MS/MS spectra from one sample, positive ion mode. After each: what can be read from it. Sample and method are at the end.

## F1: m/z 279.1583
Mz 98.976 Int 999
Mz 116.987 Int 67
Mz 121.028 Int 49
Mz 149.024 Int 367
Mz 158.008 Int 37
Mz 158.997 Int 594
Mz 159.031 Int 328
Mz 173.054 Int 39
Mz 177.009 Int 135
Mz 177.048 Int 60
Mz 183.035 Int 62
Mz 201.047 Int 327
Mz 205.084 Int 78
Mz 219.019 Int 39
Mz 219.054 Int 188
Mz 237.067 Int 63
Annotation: Probably not a sample metabolite as such: calcium adduct ion, CaC10H27N2O4+. Elutes at 11.4 min.

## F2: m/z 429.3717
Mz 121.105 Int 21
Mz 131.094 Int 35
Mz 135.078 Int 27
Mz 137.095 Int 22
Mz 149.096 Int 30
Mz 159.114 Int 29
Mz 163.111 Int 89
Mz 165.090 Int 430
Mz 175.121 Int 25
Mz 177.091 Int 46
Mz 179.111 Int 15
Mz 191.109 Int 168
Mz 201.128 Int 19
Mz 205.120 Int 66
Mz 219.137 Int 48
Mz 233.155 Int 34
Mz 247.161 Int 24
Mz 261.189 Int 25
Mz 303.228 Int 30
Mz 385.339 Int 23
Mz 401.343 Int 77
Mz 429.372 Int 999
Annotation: Tentative composition C29H49O2+. This scan alone may not settle the call. Elutes at 11.4 min.

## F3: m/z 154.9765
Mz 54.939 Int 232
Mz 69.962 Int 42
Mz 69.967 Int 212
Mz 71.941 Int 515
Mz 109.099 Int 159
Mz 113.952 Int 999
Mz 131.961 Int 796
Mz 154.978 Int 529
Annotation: Likely inorganic or metal-containing ion. Elutes at 11.5 min.

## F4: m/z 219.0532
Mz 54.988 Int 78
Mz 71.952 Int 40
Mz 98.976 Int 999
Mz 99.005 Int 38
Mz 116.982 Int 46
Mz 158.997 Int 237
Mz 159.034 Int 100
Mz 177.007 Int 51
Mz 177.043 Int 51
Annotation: Likely metal adduct ion. Elutes at 11.6 min.

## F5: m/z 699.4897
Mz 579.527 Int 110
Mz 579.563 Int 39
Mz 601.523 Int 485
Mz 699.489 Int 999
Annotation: Tentative composition C37H73NaO8P+. This scan alone may not settle the call. Elutes at 11.6 min.

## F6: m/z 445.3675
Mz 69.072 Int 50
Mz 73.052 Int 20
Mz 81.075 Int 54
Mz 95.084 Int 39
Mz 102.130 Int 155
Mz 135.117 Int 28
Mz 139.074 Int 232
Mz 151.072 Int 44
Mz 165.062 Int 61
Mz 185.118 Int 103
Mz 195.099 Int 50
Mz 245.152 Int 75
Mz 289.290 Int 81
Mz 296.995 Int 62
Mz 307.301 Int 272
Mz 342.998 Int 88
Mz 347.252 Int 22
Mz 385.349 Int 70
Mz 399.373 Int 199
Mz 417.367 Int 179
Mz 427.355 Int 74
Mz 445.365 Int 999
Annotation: Fragment formulas: 307.301 C21H39O+, 185.118 C10H17O3+. Tentative composition C29H49O3+. Elutes at 11.9 min.

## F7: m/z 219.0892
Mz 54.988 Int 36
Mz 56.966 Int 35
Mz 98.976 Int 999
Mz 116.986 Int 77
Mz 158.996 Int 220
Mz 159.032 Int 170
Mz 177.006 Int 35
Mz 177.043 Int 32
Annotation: Likely metal adduct ion. Elutes at 12.0 min.

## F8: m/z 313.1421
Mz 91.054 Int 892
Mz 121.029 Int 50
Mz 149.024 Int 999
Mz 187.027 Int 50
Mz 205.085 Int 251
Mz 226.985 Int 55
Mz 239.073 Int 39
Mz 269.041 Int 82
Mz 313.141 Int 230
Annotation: Fragments: 205.085 C12H13O3+, 149.024 C8H5O3+, 91.054 C7H7+. [M+H]+ of C19H20O4; probably Benzyl butyl phthalate, CCCCOC(=O)c1ccccc1C(=O)OCc1ccccc1 or a near isomer. Likely class: Benzene and substituted derivatives. Elutes at 11.9 min.
Ranked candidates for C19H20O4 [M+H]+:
- 45% Benzyl butyl phthalate, CCCCOC(=O)c1ccccc1C(=O)OCc1ccccc1
- 55% other

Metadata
Species: Homo sapiens
Run details: material: plasma; clinical group: control
Data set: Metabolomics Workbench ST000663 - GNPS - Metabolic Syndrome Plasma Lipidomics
